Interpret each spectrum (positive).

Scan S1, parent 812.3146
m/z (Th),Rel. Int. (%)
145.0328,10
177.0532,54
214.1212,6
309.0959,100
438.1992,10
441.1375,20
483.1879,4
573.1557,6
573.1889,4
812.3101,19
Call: Best ion formula, uncertain: C34H54NO21+. RT = 11.0 min.
Peaks: 812.3101: precursor; 441.1375: C20H25O11+; 438.1992: C18H32NO11+; 309.0959: C15H17O7+; 214.1212: C14H16NO+

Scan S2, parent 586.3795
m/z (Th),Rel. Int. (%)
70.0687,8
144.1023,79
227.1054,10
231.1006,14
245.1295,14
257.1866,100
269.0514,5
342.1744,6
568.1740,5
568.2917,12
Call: Best ion formula, uncertain: C28H52N5O8+. RT = 11.1 min.
Peaks: 269.0514: C9H9N4O6+; 257.1866: C13H25N2O3+; 245.1295: C14H17N2O2+; 144.1023: C7H14NO2+

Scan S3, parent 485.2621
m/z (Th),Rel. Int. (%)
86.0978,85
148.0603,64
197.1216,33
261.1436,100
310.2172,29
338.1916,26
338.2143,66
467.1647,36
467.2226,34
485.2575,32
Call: Small ions: 86.0978 C5H12N+. RT = 11.1 min

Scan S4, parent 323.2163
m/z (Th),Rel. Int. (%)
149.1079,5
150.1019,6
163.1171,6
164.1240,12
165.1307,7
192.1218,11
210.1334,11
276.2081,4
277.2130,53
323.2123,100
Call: Best ion formula, uncertain: C17H28N3O3+. The selected precursor is its M+1 isotope peak. RT = 11.2 min

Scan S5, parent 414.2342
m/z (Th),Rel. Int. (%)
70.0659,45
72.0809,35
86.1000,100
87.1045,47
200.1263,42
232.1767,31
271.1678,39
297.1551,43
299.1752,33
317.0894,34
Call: Small ions: 72.0809 C4H10N+, 70.0659 C4H8N+. RT = 11.2 min

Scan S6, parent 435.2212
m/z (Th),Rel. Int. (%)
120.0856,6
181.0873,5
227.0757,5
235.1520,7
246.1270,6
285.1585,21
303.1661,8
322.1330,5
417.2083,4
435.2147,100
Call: Tentative formulas, best first: C19H32N4NaO6+, score 0.08. RT = 11.2 min

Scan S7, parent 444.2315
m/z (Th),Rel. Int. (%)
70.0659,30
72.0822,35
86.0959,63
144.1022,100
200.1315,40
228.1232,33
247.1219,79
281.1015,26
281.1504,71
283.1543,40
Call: Small ions: 86.0959 C5H12N+, 70.0659 C4H8N+. RT = 11.2 min

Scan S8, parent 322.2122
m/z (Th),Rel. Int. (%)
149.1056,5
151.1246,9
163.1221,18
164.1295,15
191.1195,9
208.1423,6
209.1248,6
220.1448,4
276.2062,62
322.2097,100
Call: Neutral losses: CH2O2 to 276.2062. Tentative formulas, best first: C17H28N3O3+, score 0.92. The first would be C17H27N3O3 as [M+H]+. Assuming C17H28N3O3+: fragments: 276.2062 C16H26N3O+, 220.1448 C12H18N3O+, 191.1195 C11H15N2O+, 164.1295 C7H18NO3+, 163.1221 C10H15N2+. RT = 11.2 min

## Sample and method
Source given for the study: vinegar
Mass spectrometer: Agilent 5977B,  TripleTOF5600
Material: commercial vinegar
Title: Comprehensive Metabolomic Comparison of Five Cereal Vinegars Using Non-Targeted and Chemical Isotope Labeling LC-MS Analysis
Tags: GC-MS, LC-MS
Repository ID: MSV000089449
